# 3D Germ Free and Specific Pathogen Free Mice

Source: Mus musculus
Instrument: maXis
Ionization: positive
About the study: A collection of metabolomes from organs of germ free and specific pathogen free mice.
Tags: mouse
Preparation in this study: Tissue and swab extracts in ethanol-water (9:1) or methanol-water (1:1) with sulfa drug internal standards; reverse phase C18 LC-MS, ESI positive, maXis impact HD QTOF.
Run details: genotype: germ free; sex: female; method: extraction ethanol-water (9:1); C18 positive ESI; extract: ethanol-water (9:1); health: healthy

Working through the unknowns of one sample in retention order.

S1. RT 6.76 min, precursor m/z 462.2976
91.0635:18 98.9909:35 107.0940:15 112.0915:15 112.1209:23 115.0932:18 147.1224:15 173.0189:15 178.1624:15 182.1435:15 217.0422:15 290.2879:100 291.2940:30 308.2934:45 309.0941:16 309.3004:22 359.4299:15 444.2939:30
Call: Tentative composition C23H45NO6P+. A better scan would help confirm this.

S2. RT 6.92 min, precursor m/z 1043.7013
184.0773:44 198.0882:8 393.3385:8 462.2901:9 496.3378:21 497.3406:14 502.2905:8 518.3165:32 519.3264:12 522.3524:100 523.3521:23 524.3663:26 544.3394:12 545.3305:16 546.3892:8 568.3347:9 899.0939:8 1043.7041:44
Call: Tentative composition C52H105N2O14P2+. This ion alone may not settle the call. Some main peaks are unassigned, so the spectrum may be mixed.

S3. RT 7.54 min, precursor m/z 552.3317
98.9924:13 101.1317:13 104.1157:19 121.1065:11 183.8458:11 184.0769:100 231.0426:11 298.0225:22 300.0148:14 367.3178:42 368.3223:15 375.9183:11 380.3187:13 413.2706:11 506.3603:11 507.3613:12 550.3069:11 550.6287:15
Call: Tentative composition C26H51NO9P+. A better scan would help confirm this.

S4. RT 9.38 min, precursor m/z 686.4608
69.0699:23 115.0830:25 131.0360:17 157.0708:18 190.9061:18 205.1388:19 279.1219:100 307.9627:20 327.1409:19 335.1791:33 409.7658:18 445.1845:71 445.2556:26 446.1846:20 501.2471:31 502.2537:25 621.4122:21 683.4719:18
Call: Composition C40H64NO8+; not identified further. A better scan would help confirm this.

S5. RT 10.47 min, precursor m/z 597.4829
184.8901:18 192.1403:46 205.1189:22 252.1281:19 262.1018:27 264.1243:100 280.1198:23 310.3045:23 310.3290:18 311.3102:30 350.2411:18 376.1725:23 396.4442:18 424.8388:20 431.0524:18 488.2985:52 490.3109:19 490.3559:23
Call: Tentative composition C34H65N2O6+. This ion alone may not settle the call. Some main peaks are unassigned, so the spectrum may be mixed.
